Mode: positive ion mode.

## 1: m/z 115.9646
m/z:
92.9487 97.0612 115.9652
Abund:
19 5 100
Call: Reads as inorganic or metal-containing ion. A better scan would help confirm this. RT = 13.9 min

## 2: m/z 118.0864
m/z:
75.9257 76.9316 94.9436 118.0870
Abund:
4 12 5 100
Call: Ion formula C5H12NO2+; adduct and structure open. RT = 13.9 min

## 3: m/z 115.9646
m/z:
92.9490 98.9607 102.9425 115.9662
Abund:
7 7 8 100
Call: Reads as inorganic or metal-containing ion. A better scan would help confirm this. RT = 13.9 min

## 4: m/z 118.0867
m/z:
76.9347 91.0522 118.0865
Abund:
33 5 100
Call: Ion formula C5H12NO2+; adduct and structure open. A better scan would help confirm this. RT = 14.1 min

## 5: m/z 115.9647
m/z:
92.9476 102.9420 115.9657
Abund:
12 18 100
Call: Reads as inorganic or metal-containing ion. A better scan would help confirm this. RT = 14.1 min

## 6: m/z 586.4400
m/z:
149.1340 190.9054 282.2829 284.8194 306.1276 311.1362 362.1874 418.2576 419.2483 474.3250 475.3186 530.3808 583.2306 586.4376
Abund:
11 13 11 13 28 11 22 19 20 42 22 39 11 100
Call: Tentative composition C36H61NO3P+. A better scan would help confirm this. RT = 13.9 min

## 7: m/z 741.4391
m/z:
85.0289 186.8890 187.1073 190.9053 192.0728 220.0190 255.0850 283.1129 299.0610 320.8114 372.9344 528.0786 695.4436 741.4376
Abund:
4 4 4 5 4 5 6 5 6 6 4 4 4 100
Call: Reads as siloxane background ion. A better scan would help confirm this. RT = 14.1 min

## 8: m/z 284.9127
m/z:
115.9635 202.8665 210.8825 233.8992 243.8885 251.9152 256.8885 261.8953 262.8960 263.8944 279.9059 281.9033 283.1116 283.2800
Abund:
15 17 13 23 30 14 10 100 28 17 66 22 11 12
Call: Reads as inorganic or metal-containing ion. RT = 14.2 min

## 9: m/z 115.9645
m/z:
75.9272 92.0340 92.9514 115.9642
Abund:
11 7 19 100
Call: Reads as inorganic or metal-containing ion. A better scan would help confirm this. RT = 14.1 min

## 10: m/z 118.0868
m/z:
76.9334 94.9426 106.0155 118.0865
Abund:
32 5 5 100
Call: Tentative composition C5H12NO2+. RT = 14.1 min

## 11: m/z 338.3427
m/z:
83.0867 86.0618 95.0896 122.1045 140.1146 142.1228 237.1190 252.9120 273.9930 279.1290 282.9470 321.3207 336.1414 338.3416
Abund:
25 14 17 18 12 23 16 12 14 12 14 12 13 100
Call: Tentative composition C22H44NO+. A better scan would help confirm this. Much of the strong signal is not assigned to this ion. RT = 14.0 min

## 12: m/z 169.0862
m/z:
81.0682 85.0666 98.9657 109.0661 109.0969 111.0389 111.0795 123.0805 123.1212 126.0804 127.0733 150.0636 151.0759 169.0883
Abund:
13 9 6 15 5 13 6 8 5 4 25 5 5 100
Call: Mass differences fit H2O to 151.0759, HNCO to 126.0804, CH2O2 to 123.0805, C2H4O2 to 109.0661. Small ions: 151.0759 C9H11O2+, 123.0805 C8H11O+. RT = 13.9 min

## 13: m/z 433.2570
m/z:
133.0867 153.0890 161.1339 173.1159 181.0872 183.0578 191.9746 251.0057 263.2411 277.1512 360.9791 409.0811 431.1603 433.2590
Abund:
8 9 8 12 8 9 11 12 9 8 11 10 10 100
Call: Small ions: 133.0867 C6H13O3+. RT = 13.9 min

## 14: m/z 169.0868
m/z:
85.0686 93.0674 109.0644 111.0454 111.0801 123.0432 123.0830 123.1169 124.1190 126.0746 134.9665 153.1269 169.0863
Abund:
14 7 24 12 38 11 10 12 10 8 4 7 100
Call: Main product ions: 123.0432 C7H7O2+, 111.0801 C7H11O+, 109.0644 C7H9O+. Tentative composition C9H13O3+. RT = 14.2 min

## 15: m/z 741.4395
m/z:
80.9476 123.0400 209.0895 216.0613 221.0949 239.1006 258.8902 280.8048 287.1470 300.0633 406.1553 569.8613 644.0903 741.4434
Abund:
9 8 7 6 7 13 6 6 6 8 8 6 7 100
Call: Reads as siloxane background ion. A better scan would help confirm this. RT = 14.1 min

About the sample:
MS platform: maXis 4G
Sample: run type: blank
Project: Nobel twin study blood plasma
MassIVE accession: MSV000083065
